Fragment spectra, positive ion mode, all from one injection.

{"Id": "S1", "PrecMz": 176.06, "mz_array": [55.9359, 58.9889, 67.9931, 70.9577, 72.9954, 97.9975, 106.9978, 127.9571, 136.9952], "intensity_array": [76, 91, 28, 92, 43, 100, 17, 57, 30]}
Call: Reads as inorganic or metal-containing ion. A better scan would help confirm this. tR 1.4 min.

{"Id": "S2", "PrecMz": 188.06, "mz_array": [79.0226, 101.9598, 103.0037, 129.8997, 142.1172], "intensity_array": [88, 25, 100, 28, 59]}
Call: Reads as inorganic or metal-containing ion. A better scan would help confirm this. tR 1.4 min.

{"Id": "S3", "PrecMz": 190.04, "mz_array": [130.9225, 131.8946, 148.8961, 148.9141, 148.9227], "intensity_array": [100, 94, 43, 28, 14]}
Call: Reads as inorganic or metal-containing ion. A better scan would help confirm this. tR 1.4 min.

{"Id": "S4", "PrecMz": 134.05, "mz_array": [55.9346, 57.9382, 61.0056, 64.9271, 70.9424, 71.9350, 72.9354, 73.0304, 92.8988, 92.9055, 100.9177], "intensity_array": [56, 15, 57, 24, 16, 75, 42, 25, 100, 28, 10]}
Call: Reads as inorganic or metal-containing ion. A better scan would help confirm this. tR 1.4 min.

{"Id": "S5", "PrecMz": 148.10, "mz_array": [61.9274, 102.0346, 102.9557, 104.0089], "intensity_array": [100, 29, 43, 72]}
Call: Reads as inorganic or metal-containing ion. A better scan would help confirm this. tR 1.4 min.

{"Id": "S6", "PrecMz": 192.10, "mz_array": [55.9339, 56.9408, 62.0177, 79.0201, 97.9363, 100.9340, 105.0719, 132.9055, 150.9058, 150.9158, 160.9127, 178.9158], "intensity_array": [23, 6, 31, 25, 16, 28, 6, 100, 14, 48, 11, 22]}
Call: Reads as inorganic or metal-containing ion. tR 1.4 min.

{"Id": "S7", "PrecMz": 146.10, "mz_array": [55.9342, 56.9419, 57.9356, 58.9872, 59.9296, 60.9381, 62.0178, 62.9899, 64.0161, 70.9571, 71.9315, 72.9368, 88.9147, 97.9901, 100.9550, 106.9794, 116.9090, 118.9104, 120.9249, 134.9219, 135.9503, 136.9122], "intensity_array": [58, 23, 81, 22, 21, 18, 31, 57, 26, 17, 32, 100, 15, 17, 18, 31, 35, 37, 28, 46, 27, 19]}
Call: Reads as inorganic or metal-containing ion. A better scan would help confirm this. tR 1.4 min.

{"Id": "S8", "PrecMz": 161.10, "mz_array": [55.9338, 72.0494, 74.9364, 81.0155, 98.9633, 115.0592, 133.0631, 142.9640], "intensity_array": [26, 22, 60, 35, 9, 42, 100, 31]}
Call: Reads as inorganic or metal-containing ion. A better scan would help confirm this. tR 1.4 min.

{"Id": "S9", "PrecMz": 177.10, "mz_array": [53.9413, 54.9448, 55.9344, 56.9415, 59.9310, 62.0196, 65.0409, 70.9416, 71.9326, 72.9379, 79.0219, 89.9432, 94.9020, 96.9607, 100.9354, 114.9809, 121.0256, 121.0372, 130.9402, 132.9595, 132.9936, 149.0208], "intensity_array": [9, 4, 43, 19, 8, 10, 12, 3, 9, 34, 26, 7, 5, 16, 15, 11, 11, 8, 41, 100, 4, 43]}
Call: Reads as inorganic or metal-containing ion. tR 1.4 min.

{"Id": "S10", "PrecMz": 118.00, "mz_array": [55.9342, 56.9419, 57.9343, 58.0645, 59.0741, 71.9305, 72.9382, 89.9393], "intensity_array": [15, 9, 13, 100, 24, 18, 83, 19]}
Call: Reads as inorganic or metal-containing ion. tR 1.5 min.

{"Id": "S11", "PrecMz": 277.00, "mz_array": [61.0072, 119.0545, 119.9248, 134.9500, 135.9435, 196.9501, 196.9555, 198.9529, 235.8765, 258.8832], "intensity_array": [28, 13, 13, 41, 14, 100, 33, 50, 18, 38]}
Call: Reads as inorganic or metal-containing ion. A better scan would help confirm this. tR 1.5 min.

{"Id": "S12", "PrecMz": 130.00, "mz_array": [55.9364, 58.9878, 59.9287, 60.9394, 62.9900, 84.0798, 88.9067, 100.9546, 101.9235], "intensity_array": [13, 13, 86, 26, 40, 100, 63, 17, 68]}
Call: Reads as inorganic or metal-containing ion. tR 1.5 min.

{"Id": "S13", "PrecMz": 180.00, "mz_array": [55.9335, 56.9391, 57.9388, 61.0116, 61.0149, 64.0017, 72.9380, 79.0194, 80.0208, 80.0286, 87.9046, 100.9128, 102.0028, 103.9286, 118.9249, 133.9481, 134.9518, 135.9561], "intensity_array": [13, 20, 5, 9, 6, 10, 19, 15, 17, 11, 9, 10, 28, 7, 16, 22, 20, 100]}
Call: Reads as inorganic or metal-containing ion. tR 1.5 min.

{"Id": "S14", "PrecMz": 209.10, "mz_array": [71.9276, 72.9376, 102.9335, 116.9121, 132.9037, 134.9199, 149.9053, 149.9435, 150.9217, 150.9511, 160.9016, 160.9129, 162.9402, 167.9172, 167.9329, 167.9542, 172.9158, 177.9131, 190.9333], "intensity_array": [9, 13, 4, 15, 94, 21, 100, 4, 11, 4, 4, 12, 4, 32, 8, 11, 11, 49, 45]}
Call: Reads as inorganic or metal-containing ion. tR 1.5 min.

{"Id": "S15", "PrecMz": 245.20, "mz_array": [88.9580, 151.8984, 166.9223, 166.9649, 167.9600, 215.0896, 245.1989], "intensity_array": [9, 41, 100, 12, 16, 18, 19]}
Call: Reads as inorganic or metal-containing ion. tR 1.5 min.

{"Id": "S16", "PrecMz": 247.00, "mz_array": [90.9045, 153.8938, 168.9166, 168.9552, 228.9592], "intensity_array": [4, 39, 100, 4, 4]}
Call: Reads as inorganic or metal-containing ion. tR 1.5 min.

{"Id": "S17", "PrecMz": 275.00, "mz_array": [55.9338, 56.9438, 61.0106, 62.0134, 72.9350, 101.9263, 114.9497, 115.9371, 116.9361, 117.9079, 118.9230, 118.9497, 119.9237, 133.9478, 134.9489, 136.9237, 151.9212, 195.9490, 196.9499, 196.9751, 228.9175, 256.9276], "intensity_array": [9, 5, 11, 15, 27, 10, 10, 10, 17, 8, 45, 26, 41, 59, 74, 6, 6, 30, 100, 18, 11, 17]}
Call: Reads as inorganic or metal-containing ion. tR 1.5 min.

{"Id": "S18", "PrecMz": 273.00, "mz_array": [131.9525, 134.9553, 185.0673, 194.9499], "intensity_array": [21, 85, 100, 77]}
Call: Reads as inorganic or metal-containing ion. A better scan would help confirm this. tR 1.5 min.

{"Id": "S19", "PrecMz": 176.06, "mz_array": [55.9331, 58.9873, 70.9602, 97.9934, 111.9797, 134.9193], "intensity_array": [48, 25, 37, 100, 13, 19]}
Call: Reads as inorganic or metal-containing ion. A better scan would help confirm this. tR 1.5 min.

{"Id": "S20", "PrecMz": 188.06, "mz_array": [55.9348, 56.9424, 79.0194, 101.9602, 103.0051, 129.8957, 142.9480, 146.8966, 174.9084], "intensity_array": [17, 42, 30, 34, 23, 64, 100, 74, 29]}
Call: Reads as inorganic or metal-containing ion. A better scan would help confirm this. tR 1.5 min.

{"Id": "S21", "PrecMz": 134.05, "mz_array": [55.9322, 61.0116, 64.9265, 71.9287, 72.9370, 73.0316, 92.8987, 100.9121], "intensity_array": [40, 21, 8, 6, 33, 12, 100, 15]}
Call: Reads as inorganic or metal-containing ion. tR 1.5 min.

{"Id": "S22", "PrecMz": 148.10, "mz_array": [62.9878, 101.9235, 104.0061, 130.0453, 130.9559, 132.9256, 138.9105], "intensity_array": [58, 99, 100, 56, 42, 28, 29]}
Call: Reads as inorganic or metal-containing ion. A better scan would help confirm this. tR 1.5 min.

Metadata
MS platform: ABI Sciex 5600 TripleTOF
Run type: standard
This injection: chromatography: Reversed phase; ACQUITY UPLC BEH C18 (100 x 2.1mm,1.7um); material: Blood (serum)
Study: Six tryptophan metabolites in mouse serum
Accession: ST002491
